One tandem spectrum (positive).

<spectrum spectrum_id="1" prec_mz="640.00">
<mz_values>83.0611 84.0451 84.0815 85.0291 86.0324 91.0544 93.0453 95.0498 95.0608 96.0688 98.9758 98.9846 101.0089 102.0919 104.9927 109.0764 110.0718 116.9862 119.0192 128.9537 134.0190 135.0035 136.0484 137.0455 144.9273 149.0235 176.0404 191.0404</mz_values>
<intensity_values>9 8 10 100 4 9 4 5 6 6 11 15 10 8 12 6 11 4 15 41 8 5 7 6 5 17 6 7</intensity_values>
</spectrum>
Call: Likely inorganic or metal-containing ion. This scan alone may not settle the call. (p = 0.78). RT = 424 s

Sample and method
Organism: Ovis aries
Mass spectrometer: SYNAPT G2 HDMS (Waters)
Study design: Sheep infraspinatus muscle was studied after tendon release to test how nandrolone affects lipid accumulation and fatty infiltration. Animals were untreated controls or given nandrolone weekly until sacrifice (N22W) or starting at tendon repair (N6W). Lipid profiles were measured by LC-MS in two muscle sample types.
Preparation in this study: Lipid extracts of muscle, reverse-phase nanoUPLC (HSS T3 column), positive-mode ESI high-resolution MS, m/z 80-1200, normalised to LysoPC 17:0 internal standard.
Run details: method: nanoUPLC reverse phase, positive ESI, Synapt G2 HDMS; treatment: nandrolone weekly starting at tendon repair (6 weeks); material: infraspinatus muscle
Project: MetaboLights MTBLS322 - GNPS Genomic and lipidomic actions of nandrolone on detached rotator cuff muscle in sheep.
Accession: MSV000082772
